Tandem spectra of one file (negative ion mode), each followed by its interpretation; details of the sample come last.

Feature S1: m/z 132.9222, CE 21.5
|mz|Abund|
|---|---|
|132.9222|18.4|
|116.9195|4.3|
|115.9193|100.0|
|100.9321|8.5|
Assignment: Likely inorganic or metal-containing ion. This scan alone may not settle the call. RT 19.2 min.

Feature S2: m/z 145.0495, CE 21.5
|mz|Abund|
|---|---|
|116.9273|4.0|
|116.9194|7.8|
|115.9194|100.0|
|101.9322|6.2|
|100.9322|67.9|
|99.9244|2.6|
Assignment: Likely inorganic or metal-containing ion. The spectrum may be mixed. RT 19.2 min.

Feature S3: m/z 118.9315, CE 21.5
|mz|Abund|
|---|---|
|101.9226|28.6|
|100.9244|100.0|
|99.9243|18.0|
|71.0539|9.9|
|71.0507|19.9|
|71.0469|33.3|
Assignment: Likely inorganic or metal-containing ion. The spectrum may be mixed. RT 19.2 min.

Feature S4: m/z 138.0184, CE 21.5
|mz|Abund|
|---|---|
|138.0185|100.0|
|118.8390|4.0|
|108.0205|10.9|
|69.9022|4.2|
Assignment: Likely inorganic or metal-containing ion. This scan alone may not settle the call. RT 19.2 min.

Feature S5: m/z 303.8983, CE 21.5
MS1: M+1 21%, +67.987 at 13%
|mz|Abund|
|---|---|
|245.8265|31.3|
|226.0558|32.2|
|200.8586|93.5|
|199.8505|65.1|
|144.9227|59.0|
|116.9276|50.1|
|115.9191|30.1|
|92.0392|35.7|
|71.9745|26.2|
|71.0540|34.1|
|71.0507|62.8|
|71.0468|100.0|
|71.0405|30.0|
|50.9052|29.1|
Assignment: Likely inorganic or metal-containing ion. RT 19.2 min.

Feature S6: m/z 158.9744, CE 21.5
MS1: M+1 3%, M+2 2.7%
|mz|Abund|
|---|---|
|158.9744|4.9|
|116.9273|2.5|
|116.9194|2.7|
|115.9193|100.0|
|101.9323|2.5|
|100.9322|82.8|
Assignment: Likely inorganic or metal-containing ion. RT 19.2 min.

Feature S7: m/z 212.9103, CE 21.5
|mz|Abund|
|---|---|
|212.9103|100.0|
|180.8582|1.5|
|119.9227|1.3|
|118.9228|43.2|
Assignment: Likely inorganic or metal-containing ion. RT 19.2 min.

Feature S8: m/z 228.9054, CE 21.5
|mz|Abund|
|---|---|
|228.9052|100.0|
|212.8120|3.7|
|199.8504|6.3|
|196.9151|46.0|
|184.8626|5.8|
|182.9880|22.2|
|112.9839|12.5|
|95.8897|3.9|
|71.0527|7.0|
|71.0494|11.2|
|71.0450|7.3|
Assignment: Likely inorganic or metal-containing ion. RT 19.2 min.

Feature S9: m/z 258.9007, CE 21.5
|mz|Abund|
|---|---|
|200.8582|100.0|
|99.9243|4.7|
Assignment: Likely inorganic or metal-containing ion. This scan alone may not settle the call. RT 19.2 min.

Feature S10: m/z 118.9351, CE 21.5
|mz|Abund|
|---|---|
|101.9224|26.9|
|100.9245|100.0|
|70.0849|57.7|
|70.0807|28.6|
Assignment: Likely inorganic or metal-containing ion. This scan alone may not settle the call. The spectrum may be mixed. RT 19.2 min.

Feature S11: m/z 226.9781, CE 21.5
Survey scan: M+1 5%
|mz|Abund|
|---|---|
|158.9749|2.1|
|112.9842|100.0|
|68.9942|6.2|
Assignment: Likely inorganic or metal-containing ion. This scan alone may not settle the call. RT 19.2 min.

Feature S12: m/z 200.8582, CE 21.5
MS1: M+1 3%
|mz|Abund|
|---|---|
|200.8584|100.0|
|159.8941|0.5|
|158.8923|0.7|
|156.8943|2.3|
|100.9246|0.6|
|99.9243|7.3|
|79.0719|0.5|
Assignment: Likely inorganic or metal-containing ion. RT 19.2 min.

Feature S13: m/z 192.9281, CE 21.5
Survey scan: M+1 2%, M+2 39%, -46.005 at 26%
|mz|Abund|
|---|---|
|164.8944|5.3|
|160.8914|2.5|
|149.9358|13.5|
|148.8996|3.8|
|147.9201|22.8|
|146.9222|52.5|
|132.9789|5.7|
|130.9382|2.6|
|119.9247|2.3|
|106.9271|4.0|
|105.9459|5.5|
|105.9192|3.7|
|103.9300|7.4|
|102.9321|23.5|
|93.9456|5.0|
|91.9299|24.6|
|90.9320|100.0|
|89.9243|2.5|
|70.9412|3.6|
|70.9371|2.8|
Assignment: Likely inorganic or metal-containing ion. RT 19.2 min.

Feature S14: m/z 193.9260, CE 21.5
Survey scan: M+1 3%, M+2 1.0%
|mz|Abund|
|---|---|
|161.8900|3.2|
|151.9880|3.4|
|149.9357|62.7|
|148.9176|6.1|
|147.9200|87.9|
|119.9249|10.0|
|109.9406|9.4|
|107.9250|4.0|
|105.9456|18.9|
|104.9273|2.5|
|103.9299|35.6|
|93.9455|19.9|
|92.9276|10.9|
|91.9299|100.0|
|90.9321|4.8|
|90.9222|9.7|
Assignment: Likely inorganic or metal-containing ion. RT 19.2 min.

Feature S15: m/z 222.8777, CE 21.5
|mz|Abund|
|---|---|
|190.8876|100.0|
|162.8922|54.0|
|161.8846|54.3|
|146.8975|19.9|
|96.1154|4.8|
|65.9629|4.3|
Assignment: Likely inorganic or metal-containing ion. RT 19.2 min.

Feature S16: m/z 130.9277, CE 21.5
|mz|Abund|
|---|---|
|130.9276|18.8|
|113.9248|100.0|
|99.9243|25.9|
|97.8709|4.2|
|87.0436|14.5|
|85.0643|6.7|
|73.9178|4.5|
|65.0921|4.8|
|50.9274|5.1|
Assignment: Likely inorganic or metal-containing ion. RT 19.2 min.

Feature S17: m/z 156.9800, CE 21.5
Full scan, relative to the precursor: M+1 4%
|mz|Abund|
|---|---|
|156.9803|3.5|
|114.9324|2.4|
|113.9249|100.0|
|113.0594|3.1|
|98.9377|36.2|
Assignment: Likely inorganic or metal-containing ion. RT 19.2 min.

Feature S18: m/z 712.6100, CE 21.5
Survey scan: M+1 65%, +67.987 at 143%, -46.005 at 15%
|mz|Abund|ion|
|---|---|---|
|666.6050|100.0|C41H80NO5-|
|657.5096|4.7||
|542.5416|4.0||
|492.8656|3.9||
|284.2325|3.9||
|74.0687|4.5||
|71.0512|8.9|C4H7O-|
|71.0470|16.0||
Assignment: Ion formula C42H82NO7-; adduct and structure open. This scan alone may not settle the call. RT 19.2 min.

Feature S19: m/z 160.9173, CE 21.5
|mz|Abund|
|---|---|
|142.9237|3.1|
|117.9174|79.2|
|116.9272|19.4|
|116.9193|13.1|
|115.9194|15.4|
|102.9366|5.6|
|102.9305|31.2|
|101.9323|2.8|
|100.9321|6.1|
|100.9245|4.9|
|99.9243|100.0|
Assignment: Likely inorganic or metal-containing ion. The spectrum may be mixed. RT 19.2 min.

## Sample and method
Organism: Solanum lycopersicum
Mass spectrometer: Thermo Q Exactive Plus Orbitrap
Study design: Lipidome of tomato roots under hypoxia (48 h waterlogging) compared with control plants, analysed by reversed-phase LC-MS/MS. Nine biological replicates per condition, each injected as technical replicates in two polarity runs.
Material: roots
Extract: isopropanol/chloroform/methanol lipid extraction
Method: C30 reversed phase, negative mode
Strain: Moneymaker
Treatment: control (no waterlogging)
Data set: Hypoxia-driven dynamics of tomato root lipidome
